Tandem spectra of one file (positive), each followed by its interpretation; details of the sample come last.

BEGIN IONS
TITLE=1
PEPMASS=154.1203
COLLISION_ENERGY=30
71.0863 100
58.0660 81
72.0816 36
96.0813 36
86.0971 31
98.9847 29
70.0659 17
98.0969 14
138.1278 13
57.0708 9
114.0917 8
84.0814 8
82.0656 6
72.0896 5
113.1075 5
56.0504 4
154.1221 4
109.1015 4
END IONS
Ion C7H17NNaO+, likely [M+Na]+ of C7H17NO; structure open. Likely class: Organonitrogen compounds. This ion alone may not settle the call. (p = 0.74). Retention time: 1.7 min.
Peak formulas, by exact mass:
- 154.1221: C7H17NNaO+ (precursor)
- 98.0969: C6H12N+ (loss of CH5NaO)
- 86.0971: C5H12N+ (loss of C2H5NaO)
- 84.0814: C5H10N+ (loss of C2H7NaO)
- 72.0816: C4H10N+ (loss of C3H7NaO)
- 71.0863: C5H11+ (loss of C2H6NNaO)
- 70.0659: C4H8N+ (loss of C3H9NaO)
- 58.0660: C3H8N+ (loss of C4H9NaO)
- 57.0708: C4H9+ (loss of C3H8NNaO)
- 56.0504: C3H6N+ (loss of C4H11NaO)

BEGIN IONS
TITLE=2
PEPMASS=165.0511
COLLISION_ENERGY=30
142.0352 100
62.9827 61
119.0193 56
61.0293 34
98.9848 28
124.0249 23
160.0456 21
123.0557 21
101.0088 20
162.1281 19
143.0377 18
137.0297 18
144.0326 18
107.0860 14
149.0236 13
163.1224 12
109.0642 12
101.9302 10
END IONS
Probably not a sample metabolite as such: magnesium adduct ion, MgC6H9N2O2+. A better scan would help confirm this. (p = 0.92) The spectrum may be mixed. Retention time: 1.7 min.

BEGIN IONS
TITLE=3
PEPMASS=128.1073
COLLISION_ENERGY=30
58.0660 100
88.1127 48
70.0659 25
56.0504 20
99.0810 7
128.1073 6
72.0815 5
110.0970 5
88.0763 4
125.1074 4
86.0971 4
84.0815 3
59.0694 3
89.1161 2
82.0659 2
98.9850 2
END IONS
Ion C7H14NO+, likely [M+H]+ of C7H13NO; structure open. (p = 0.86) The spectrum may be mixed. Retention time: 1.7 min.
Peak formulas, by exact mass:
- 128.1073: C7H14NO+ (precursor)
- 110.0970: C7H12N+ (loss of H2O)
- 99.0810: C6H11O+ (loss of CH3N)
- 88.0763: C4H10NO+ (loss of C3H4)
- 86.0971: C5H12N+ (loss of C2H2O)
- 72.0815: C4H10N+ (loss of C3H4O)
- 70.0659: C4H8N+ (loss of C3H6O)
- 58.0660: C3H8N+ (loss of C4H6O)
- 56.0504: C3H6N+ (loss of C4H8O)

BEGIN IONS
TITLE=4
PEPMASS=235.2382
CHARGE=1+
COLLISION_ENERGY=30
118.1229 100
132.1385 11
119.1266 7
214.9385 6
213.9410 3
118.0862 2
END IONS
Possibly a dimer of the ion at 118.1229. By mass alone: 132.1385 C7H18NO+, 118.1229 C6H16NO+. Retention time: 1.6 min.

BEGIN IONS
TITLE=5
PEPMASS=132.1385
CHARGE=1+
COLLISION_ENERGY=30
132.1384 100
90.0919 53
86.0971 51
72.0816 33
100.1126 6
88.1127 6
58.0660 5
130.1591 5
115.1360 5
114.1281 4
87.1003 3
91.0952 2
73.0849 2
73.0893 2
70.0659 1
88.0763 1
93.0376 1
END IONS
Ion C7H18NO+, likely [M+H]+ of C7H17NO; structure open. Likely class: Organonitrogen compounds. (p = 0.78). Retention time: 1.7 min.
Peak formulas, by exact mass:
- 132.1384: C7H18NO+ (precursor)
- 114.1281: C7H16N+ (loss of H2O)
- 100.1126: C6H14N+ (loss of CH4O)
- 90.0919: C4H12NO+ (loss of C3H6)
- 88.1127: C5H14N+ (loss of C2H4O)
- 86.0971: C5H12N+ (loss of C2H6O)
- 72.0816: C4H10N+ (loss of C3H8O)
- 58.0660: C3H8N+ (loss of C4H10O)
Structure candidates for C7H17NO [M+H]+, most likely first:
- 13% N-methyl-N-propylpropan-1-amine oxide, CCC[N+](C)([O-])CCC (in silico)
- 87% not listed

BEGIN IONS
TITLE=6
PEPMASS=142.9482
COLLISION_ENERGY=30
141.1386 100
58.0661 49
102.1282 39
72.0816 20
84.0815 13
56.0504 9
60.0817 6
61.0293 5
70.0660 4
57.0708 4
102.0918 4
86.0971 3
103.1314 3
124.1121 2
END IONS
Not annotated. Retention time: 1.7 min.

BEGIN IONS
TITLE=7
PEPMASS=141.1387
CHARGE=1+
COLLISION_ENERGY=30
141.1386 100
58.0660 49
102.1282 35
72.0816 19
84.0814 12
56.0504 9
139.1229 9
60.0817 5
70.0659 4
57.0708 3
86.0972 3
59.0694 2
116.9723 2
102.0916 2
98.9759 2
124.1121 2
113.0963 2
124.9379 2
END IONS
Ion C8H17N2+, likely [M+H]+ of C8H16N2; structure open. (p = 0.72). Retention time: 1.6 min.
Peak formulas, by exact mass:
- 141.1386: C8H17N2+ (precursor)
- 102.1282: C6H16N+ (loss of C2HN)
- 86.0972: C5H12N+ (loss of C3H5N)
- 84.0814: C5H10N+ (loss of C3H7N)
- 72.0816: C4H10N+ (loss of C4H7N)
- 70.0659: C4H8N+ (loss of C4H9N)
- 60.0817: C3H10N+ (loss of C5H7N)
- 58.0660: C3H8N+ (loss of C5H9N)
- 57.0708: C4H9+ (loss of C4H8N2)
- 56.0504: C3H6N+ (loss of C5H11N)

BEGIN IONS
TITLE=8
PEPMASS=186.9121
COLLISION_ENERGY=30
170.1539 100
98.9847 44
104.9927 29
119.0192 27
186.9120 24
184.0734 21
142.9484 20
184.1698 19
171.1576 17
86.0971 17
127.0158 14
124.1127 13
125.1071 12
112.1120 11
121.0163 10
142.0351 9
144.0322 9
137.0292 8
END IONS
Not annotated. The spectrum may be mixed. Retention time: 1.6 min.

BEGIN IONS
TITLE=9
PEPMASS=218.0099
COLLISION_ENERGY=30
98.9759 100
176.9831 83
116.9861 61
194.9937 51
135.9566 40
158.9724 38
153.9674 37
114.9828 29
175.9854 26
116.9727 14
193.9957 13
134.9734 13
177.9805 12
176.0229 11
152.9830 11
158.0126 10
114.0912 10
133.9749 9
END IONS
Likely inorganic or metal-containing ion. (p = 0.80) The spectrum may be mixed. Retention time: 1.7 min.

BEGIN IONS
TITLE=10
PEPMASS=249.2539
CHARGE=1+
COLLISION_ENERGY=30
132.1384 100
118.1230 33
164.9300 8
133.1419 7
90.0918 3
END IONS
By mass alone: 132.1384 C7H18NO+, 118.1230 C6H16NO+. Retention time: 1.7 min.

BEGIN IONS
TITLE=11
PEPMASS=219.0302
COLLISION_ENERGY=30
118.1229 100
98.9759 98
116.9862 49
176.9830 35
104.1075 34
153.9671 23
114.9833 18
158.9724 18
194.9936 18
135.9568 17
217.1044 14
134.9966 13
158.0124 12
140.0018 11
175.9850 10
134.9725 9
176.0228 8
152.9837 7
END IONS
Neutral losses: C3H6 to 176.9830. The spectrum may be mixed. Retention time: 1.7 min.

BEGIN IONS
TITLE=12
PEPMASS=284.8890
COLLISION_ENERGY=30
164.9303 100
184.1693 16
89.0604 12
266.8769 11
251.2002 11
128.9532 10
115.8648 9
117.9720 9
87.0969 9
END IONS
Likely inorganic or metal-containing ion. A better scan would help confirm this. (p = 0.78). Retention time: 1.7 min.

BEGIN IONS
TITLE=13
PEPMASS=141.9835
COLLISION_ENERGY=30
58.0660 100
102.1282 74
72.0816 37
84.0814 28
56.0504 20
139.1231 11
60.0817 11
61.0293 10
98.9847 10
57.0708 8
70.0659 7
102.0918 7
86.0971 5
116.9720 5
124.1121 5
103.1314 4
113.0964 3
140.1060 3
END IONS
No annotation. The spectrum may be mixed. Retention time: 1.7 min.

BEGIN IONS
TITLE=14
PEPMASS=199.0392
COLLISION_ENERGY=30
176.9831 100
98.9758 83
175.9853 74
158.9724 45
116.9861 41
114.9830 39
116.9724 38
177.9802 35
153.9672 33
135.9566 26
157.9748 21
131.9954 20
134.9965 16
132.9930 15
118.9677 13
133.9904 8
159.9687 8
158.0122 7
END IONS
Likely inorganic or metal-containing ion. (p = 0.80) The spectrum may be mixed. Retention time: 1.7 min.

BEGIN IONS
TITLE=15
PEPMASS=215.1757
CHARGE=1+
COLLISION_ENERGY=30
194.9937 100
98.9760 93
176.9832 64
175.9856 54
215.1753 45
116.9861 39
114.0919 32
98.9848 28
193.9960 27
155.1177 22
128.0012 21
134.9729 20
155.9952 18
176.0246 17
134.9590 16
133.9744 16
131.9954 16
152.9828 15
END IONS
By mass alone: 114.0919 C6H12NO+. Retention time: 1.7 min.

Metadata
Sample origin: Homo sapiens
Mass spectrometer: Thermo Q Exactive Orbitrap
Strain: mobilized peripheral blood CD34+ cells
Material: cultured cells
This injection: group: mPB-CD34+; chromatography: Reversed phase; ACQUITY UPLC HSS T3 (150 x 2.1mm,1.8um)
Project: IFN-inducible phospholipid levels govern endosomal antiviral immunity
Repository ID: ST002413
